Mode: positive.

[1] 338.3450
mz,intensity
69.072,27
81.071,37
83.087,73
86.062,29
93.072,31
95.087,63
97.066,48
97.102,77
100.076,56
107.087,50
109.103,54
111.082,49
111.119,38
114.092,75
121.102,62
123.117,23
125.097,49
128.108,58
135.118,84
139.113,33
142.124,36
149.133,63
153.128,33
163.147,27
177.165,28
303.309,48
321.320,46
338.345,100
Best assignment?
Mass differences fit H2O + NH3 to 303.309. By mass alone: 135.118 C10H15+, 128.108 C7H14NO+, 123.117 C9H15+, 121.102 C9H13+, 114.092 C6H12NO+, 97.102 C7H13+. RT 9.2 min.

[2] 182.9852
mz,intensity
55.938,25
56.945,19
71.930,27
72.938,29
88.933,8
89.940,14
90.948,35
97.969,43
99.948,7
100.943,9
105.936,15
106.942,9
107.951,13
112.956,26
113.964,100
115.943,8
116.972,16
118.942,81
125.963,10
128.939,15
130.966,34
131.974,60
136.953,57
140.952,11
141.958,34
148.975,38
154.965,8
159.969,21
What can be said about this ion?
Reads as inorganic or metal-containing ion. Confidence 0.80. RT 12.4 min.

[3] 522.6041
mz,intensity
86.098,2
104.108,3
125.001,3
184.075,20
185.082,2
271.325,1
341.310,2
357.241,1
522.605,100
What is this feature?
By mass alone: 104.108 C5H14NO+, 86.098 C5H12N+. RT 7.2 min.

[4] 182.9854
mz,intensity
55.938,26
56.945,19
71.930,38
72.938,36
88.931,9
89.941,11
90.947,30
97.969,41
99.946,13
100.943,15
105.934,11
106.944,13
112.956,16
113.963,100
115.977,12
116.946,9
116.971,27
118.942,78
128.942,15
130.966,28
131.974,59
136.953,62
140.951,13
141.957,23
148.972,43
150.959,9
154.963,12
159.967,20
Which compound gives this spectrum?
Reads as inorganic or metal-containing ion. Confidence 0.80. RT 12.5 min.

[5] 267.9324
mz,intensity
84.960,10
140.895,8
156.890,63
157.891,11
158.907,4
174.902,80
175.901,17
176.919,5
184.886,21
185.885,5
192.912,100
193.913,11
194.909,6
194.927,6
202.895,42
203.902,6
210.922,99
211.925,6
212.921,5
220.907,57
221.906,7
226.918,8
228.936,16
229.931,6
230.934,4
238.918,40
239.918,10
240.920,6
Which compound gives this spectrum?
Reads as inorganic or metal-containing ion. Confidence 0.80. RT 10.9 min.

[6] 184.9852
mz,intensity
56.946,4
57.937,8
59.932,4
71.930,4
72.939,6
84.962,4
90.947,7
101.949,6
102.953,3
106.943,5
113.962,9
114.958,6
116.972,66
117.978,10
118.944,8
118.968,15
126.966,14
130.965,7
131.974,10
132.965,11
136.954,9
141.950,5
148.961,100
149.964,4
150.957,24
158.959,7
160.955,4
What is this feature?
Reads as inorganic or metal-containing ion. Confidence 0.80. RT 12.3 min.

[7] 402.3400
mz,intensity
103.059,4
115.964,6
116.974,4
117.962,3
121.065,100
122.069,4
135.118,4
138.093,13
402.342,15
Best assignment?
Best ion formula, uncertain: C26H44NO2+. A better scan would help confirm this. Confidence 0.78. RT 8.2 min.
Peaks: 121.065: C8H9O+

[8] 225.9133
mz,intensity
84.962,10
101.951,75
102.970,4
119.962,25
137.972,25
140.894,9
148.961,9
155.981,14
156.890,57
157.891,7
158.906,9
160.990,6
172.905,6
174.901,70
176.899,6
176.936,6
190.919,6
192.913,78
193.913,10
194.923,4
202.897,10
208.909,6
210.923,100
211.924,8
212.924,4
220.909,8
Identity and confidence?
Reads as inorganic or metal-containing ion. Confidence 0.80. RT 10.1 min.

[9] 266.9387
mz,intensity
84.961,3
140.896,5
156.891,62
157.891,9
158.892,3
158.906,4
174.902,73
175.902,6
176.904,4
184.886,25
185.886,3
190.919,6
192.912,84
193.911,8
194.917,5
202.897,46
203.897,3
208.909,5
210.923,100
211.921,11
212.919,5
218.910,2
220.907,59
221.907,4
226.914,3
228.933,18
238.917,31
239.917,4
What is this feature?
Reads as inorganic or metal-containing ion. Confidence 0.80. RT 10.4 min.

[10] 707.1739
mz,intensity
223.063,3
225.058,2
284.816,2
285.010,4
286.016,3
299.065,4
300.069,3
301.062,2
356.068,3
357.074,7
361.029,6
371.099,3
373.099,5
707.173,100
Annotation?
Reads as siloxane background ion. A better scan would help confirm this. Confidence 0.90. RT 9.5 min.

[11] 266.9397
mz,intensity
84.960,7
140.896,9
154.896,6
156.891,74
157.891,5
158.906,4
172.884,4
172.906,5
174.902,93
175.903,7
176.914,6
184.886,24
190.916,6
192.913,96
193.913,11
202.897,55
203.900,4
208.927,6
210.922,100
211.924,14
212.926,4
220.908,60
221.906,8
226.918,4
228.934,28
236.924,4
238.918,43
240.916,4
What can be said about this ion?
Reads as inorganic or metal-containing ion. Confidence 0.80. RT 10.2 min.

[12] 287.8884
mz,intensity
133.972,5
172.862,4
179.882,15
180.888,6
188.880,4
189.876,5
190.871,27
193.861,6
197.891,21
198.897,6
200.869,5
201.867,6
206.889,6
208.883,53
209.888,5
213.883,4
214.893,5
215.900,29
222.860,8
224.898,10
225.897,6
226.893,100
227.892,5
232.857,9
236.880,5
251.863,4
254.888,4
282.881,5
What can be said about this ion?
Reads as inorganic or metal-containing ion. Confidence 0.80. RT 12.5 min.

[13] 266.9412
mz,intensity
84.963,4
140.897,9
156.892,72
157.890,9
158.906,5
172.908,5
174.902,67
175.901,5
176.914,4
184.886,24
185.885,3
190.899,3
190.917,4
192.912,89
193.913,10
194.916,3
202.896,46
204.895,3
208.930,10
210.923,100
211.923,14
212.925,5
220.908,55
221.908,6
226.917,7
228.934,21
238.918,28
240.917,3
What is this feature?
Reads as inorganic or metal-containing ion. Confidence 0.80. RT 10.1 min.

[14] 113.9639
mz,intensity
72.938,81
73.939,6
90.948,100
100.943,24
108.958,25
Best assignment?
Reads as inorganic or metal-containing ion. Confidence 0.80. RT 12.4 min.

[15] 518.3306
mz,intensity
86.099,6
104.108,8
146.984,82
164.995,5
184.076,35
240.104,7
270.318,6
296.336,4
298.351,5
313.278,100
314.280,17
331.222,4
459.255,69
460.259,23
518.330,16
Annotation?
Mass differences fit C3H9N to 459.255. By mass alone: 104.108 C5H14NO+. RT 6.4 min.

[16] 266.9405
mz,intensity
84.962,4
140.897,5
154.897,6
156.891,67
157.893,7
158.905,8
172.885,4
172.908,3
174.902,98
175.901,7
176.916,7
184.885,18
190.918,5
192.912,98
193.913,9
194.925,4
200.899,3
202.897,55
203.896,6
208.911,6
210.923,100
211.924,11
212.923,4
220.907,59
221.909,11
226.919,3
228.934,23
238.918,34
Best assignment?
Reads as inorganic or metal-containing ion. Confidence 0.80. RT 10.3 min.

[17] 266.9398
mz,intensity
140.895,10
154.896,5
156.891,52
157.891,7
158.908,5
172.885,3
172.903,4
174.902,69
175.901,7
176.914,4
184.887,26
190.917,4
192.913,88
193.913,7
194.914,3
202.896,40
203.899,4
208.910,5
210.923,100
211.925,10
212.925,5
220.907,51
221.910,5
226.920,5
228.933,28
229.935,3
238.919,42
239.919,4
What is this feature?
Reads as inorganic or metal-containing ion. Confidence 0.80. RT 10.1 min.

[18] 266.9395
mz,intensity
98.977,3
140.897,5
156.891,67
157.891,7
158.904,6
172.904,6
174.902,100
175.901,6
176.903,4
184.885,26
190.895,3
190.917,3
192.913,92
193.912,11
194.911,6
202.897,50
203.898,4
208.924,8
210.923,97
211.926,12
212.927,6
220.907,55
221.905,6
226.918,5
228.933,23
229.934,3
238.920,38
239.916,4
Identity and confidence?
Reads as inorganic or metal-containing ion. Confidence 0.80. RT 10.0 min.

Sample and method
Sample origin: Homo sapiens
MS platform: impact
Clinical group: Crohn's disease
Material: feces
Treatment: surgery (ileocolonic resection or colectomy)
Data set: SEED Grants - IBD Fecal
Tags: GNPS, IBD, Fecal, Metabolomics
